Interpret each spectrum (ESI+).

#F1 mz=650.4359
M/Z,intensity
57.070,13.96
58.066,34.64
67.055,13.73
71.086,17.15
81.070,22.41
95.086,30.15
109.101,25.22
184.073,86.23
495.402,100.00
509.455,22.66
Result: Tentatively CCCCCCCCCCCCCCCC(=O)OC(COC(=O)CCCCC)COP(=O)(O)OCCNC(=O)CCCCC or a related isomer (C33H64NO9P, [M+H]+). Class: Glycerophospholipids. Confidence 0.51. Retention 1613 s.
Peak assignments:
57.070 C4H9+
58.066 C3H8N+
67.055 C5H7+
71.086 C5H11+
81.070 C6H9+
95.086 C7H11+
109.101 C8H13+
184.073 C5H15NO4P+
495.402 C30H55O5+
509.455 C32H61O4+

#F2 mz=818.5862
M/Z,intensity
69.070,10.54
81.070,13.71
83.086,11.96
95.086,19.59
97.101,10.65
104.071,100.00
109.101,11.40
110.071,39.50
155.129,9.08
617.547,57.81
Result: By mass alone: 155.129 C7H15N4+, 110.071 C5H8N3+, 109.101 C8H13+, 104.071 C4H10NO2+, 97.101 C7H13+, 95.086 C7H11+, 83.086 C6H11+, 81.070 C6H9+, 69.070 C5H9+. No confident formula. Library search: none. Retention 1616 s.

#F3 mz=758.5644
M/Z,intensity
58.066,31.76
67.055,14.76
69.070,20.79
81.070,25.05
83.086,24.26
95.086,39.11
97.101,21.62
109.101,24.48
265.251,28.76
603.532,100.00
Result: C42H81NO8P+; most likely C42H80NO8P as [M+H]+. No structure assigned. Class: Glycerophospholipids. Confidence 0.98. Retention 1618 s.
Candidates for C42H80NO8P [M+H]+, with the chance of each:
CCCCCCCCC=CCCCCCCCC(=O)OCC(COP(=O)(O)OCCNC)OC(=O)CCCCCCCC=CCCCCCCCC: 0.30
CCCCCCCCC=CCCCCCCCC(=O)OCC(COP(=O)(O)OCCCN)OC(=O)CCCCCCCC=CCCCCCCCC: 0.03
none of these: 0.67
Peak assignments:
58.066 C3H8N+
67.055 C5H7+
69.070 C5H9+
81.070 C6H9+
83.086 C6H11+
95.086 C7H11+
97.101 C7H13+
109.101 C8H13+
265.251 C18H33O+
603.532 C39H71O4+

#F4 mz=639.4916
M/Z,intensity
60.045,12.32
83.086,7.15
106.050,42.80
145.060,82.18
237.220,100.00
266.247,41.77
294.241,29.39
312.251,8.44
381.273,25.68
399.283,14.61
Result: C36H67N2O7+; most likely C36H66N2O7 as [M+H]+. No structure assigned. Confidence 1.00. Retention 1618 s.
Candidates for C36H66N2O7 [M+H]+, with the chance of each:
CC(C)CCCCCCCC=CCCC(=O)OC(CCCCCCCCCCC(C)C)CC(=O)NCC(=O)NC(CO)C(=O)O: 0.30
CCCCCC=CCCCCCCCC(=O)OC(CCCCCCCC)CCCCCCC(=O)NCC(=O)NC(CO)C(=O)O: 0.11
none of these: 0.59
Peak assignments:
60.045 C2H6NO+
83.086 C6H11+
106.050 C3H8NO3+
145.060 C5H9N2O3+
237.220 C16H29O+
266.247 C17H32NO+
294.241 C18H32NO2+
381.273 C21H37N2O4+
399.283 C21H39N2O5+

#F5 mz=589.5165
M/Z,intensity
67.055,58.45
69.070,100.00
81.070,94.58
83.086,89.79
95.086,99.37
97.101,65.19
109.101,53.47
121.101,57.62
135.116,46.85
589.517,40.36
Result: C38H69O4+; most likely C38H70O5 as [M+H-H2O]+. No structure assigned. Confidence 0.88. Retention 1619 s.
Peak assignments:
67.055 C5H7+
69.070 C5H9+
81.070 C6H9+
83.086 C6H11+
95.086 C7H11+
97.101 C7H13+
109.101 C8H13+
121.101 C9H13+
135.116 C10H15+
589.517 C38H69O4+ (precursor)

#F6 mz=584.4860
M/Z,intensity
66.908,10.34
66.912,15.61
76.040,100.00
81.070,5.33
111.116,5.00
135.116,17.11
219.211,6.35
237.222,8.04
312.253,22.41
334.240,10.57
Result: C34H66NO6+; most likely C34H65NO6 as [M+H]+. No structure assigned. Confidence 0.77. Retention 1619 s.
Candidates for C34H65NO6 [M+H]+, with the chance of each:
CC(C)CCCCCCCCCCC(O)CC(=O)OC(CCCCCCCCCCC(C)C)CC(=O)NCC(=O)O (in silico): 0.12
CCCCCCCCCCCCCC(O)CC(=O)OC(CCCCCCCCCCCCC)CC(=O)NCC(=O)O (in silico): 0.06
none of these: 0.82
Peak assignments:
76.040 C2H6NO2+
81.070 C6H9+
111.116 C8H15+
135.116 C10H15+
219.211 C16H27+
312.253 C18H34NO3+

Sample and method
Organism or sample type: Lutibacter flavus
Mass spectrometer: Q Exactive Plus
Preparation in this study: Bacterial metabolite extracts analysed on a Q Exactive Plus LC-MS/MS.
Material: bacterial metabolite extract
Setting: Wadden Sea isolate
Study: microbeMASST submission MPI Bremen
Tags: Bacteria, Metabolite extract
Repository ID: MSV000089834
